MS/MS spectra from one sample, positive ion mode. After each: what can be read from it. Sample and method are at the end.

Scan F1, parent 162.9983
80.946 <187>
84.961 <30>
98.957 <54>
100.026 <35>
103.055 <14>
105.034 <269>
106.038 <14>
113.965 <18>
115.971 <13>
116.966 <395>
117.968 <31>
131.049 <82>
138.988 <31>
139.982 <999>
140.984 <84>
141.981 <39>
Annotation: Likely inorganic or metal-containing ion. Estimated probability 0.80. It comes off at 3.1 min.

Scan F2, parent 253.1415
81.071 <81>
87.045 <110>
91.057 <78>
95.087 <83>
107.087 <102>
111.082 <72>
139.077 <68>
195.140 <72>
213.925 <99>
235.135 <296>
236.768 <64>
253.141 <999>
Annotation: Fragments with one fitting formula: 95.087 C7H11+, 81.071 C6H9+. No confident formula. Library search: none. It comes off at 3.3 min.

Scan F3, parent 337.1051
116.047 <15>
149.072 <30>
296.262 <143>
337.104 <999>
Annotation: Composition C18H18NaO5+; not identified further. This ion alone may not settle the call. It comes off at 4.4 min.

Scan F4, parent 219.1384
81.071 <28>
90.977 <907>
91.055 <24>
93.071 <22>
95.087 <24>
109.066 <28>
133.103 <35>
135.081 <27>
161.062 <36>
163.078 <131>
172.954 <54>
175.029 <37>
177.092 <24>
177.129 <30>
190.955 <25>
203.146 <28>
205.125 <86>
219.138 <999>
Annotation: Composition C14H19O2+; not identified further. This scan alone may not settle the call. It comes off at 4.5 min.

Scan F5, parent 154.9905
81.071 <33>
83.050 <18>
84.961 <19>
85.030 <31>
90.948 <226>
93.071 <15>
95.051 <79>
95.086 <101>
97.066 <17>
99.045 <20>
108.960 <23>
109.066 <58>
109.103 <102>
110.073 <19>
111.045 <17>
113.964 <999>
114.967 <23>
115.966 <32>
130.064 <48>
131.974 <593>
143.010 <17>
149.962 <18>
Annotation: Reads as iron adduct ion (FeC4H7N2O+). Estimated probability 0.92. It comes off at 4.6 min.

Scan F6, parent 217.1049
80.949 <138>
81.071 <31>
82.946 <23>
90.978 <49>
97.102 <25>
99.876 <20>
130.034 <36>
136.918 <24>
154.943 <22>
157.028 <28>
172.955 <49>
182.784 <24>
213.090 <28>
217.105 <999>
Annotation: Likely inorganic or metal-containing ion. Estimated probability 0.80. It comes off at 4.6 min.

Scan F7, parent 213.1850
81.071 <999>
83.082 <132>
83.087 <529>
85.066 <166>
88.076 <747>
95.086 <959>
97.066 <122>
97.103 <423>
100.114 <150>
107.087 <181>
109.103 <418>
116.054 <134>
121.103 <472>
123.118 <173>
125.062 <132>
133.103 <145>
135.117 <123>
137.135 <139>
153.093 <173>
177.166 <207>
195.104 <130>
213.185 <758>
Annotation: Losses from the precursor: 2 H2O to 177.166. Fragments with one fitting formula: 95.086 C7H11+, 81.071 C6H9+. No confident formula. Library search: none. It comes off at 4.9 min.

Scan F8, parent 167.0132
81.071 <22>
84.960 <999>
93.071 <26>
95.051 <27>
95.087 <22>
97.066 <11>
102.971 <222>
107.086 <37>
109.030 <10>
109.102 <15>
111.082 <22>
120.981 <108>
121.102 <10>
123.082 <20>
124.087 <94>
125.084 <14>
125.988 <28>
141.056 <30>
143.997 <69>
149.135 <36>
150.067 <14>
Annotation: Likely inorganic or metal-containing ion. Estimated probability 0.80. It comes off at 4.9 min.

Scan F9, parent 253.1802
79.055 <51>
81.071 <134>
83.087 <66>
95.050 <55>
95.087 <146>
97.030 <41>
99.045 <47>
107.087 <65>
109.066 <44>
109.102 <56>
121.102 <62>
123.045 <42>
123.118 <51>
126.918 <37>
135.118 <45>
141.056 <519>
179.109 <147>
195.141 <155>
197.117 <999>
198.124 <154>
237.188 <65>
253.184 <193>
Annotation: C15H25O3+; most likely C15H24O3 as [M+H]+. No structure assigned. It comes off at 5.1 min.

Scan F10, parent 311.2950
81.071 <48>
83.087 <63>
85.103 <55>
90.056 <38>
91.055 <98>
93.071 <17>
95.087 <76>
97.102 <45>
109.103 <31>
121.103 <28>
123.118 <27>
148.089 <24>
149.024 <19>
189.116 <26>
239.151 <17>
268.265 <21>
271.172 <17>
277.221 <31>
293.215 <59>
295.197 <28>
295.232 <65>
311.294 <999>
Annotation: Tentative composition C20H39O2+. It comes off at 5.1 min.

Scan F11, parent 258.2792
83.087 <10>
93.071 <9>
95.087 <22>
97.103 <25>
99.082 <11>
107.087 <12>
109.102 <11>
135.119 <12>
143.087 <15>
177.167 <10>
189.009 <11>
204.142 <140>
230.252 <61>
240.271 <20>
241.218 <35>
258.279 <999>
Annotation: Tentative composition C16H36NO+. It comes off at 5.3 min.

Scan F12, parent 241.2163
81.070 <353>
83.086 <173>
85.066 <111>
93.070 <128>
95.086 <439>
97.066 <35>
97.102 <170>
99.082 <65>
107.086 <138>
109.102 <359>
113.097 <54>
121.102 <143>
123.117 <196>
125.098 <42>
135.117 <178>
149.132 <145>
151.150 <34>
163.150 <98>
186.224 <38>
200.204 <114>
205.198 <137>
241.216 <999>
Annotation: C15H29O2+; most likely C15H28O2 as [M+H]+. No structure assigned. Estimated probability 0.87. It comes off at 5.3 min.
Assigned peaks: m/z 241.216 C15H29O2+ precursor; m/z 123.117 C9H15+; m/z 121.102 C9H13+; m/z 113.097 C7H13O+; m/z 109.102 C8H13+; m/z 107.086 C8H11+; m/z 99.082 C6H11O+; m/z 97.102 C7H13+; m/z 97.066 C6H9O+; m/z 95.086 C7H11+; m/z 93.070 C7H9+; m/z 83.086 C6H11+; m/z 81.070 C6H9+

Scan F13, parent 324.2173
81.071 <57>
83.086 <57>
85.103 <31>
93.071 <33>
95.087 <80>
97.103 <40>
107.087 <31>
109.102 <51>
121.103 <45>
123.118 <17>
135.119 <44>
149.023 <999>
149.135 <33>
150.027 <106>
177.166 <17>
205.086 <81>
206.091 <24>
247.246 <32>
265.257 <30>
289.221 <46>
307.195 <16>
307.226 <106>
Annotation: Fragments with one fitting formula: 109.102 C8H13+, 83.086 C6H11+, 81.071 C6H9+. Ranked ion formulas (unconfirmed): C18H30NO4+ (33% of fragment height). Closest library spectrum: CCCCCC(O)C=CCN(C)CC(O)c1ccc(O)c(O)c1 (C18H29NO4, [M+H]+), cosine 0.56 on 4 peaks; too weak to name it. It comes off at 5.4 min.

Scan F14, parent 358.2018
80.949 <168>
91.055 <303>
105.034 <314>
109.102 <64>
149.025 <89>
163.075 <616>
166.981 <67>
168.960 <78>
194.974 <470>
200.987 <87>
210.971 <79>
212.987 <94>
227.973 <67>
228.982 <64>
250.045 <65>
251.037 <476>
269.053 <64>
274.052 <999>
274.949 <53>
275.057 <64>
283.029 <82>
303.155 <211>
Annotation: Tentative composition C21H28NO4+. Some main peaks are unassigned, so the spectrum may be mixed. It comes off at 5.4 min.

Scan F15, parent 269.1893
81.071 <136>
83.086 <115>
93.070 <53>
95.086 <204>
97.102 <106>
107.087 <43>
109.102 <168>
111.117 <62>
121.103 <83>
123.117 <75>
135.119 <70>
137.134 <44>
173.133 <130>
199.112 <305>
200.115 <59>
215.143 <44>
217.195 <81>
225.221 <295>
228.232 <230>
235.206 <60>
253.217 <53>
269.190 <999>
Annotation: Fragments with one fitting formula: 173.133 C13H17+, 123.117 C9H15+, 111.117 C8H15+, 109.102 C8H13+, 97.102 C7H13+, 95.086 C7H11+, 93.070 C7H9+, 83.086 C6H11+, 81.071 C6H9+. No confident formula. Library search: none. It comes off at 5.5 min.

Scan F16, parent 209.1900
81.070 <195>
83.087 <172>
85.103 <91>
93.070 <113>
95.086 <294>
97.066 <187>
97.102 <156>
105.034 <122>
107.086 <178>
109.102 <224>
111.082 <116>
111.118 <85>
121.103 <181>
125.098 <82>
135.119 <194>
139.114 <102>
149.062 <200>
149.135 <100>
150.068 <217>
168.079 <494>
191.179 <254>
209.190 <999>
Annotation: Composition C14H25O+; not identified further. This ion alone may not settle the call. It comes off at 5.5 min.

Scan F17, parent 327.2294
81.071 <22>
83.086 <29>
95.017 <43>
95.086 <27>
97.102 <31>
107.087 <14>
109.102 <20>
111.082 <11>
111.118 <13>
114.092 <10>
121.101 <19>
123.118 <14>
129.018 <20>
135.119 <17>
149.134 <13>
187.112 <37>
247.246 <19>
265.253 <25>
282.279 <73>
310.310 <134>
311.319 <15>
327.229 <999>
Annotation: Fragments with one fitting formula: 121.101 C9H13+, 114.092 C6H12NO+, 109.102 C8H13+, 97.102 C7H13+, 95.086 C7H11+, 83.086 C6H11+. No confident formula. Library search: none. It comes off at 5.5 min.

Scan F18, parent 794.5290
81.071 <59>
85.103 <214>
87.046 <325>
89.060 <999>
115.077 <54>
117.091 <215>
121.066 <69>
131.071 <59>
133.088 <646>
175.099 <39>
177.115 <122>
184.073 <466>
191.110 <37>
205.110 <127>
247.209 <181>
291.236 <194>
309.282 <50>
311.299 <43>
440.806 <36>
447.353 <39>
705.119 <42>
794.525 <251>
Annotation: Fragments with one fitting formula: 131.071 C6H11O3+, 121.066 C8H9O+, 115.077 C6H11O2+, 89.060 C4H9O2+, 81.071 C6H9+. No confident formula. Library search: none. It comes off at 5.6 min.

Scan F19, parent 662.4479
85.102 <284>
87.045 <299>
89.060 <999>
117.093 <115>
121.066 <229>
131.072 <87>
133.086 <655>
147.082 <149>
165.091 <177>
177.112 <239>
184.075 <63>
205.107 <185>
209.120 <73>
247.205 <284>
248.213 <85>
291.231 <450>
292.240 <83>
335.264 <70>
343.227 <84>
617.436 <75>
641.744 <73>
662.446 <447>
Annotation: Tentatively CCCCCCCCCc1ccc(OCCOCCOCCOCCOCCOCCOCCOCCOCCC(=O)O)cc1 (C34H60O11, [M+NH4]+). Estimated probability 0.56. It comes off at 5.6 min.
Ranked candidates for C34H60O11 [M+NH4]+: 56% CCCCCCCCCc1ccc(OCCOCCOCCOCCOCCOCCOCCOCCOCCC(=O)O)cc1; 5% CCCCCCCCCc1ccc(OCCOCCOCCOCCOCCOCCOCCOCCOCC(=O)OC)cc1; 3% CCCCCCCCc1ccc(OCCOCCOCCOCCOCCOCCOCCOCCOCCOCC=O)cc1; 36% something else
Assigned peaks: m/z 662.446 C34H64NO11+ precursor; m/z 343.227 C22H31O3+; m/z 291.231 C19H31O2+; m/z 247.205 C17H27O+; m/z 205.107 C9H17O5+; m/z 177.112 C8H17O4+; m/z 165.091 C10H13O2+; m/z 133.086 C6H13O3+; m/z 89.060 C4H9O2+; m/z 87.045 C4H7O2+; m/z 85.102 C6H13+

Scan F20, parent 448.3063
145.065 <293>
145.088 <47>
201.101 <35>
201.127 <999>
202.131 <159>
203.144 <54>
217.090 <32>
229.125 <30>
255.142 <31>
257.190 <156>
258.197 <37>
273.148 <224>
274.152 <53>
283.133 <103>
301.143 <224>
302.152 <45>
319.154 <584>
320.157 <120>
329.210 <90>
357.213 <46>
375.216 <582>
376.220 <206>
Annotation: Ranked ion formulas (unconfirmed): C26H42NO5+ (63% of fragment height). If C26H42NO5+: fragments: 375.216 C22H31O5+, 319.154 C18H23O5+, 273.148 C17H21O3+, 257.190 C18H25O+, 203.144 C14H19O+, 201.127 C14H17O+, 145.065 C10H9O+. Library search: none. It comes off at 5.6 min.

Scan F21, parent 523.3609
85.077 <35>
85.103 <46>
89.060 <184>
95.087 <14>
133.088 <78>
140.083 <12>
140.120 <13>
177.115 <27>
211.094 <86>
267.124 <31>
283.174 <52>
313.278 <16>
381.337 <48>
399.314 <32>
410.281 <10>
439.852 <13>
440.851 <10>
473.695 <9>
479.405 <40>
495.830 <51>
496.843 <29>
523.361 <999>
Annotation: Composition C28H52NaO7+; not identified further. This ion alone may not settle the call. It comes off at 5.9 min.

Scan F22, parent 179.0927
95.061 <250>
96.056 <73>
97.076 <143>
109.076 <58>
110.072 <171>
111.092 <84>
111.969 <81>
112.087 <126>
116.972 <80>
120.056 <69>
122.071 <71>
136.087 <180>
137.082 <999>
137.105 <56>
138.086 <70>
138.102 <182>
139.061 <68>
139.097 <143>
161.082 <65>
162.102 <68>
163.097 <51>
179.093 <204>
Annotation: C8H11N4O+; most likely C8H10N4O as [M+H]+. No structure assigned. Estimated probability 0.83. It comes off at 5.9 min.
Assigned peaks: m/z 179.093 C8H11N4O+ precursor; m/z 161.082 C8H9N4+; m/z 139.061 C5H7N4O+; m/z 137.082 C6H9N4+; m/z 136.087 C7H10N3+; m/z 122.071 C6H8N3+; m/z 120.056 C6H6N3+; m/z 112.087 C5H10N3+; m/z 111.092 C6H11N2+; m/z 110.072 C5H8N3+; m/z 109.076 C6H9N2+; m/z 97.076 C5H9N2+; m/z 96.056 C4H6N3+; m/z 95.061 C5H7N2+

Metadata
Organism listed for the study: Homo sapiens
Mass spectrometer: Q Exactive
Preparation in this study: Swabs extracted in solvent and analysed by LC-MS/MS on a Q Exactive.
Sample metadata: area: passenger; material: car surface swab
Project: MS Group 3 through 3
Tags: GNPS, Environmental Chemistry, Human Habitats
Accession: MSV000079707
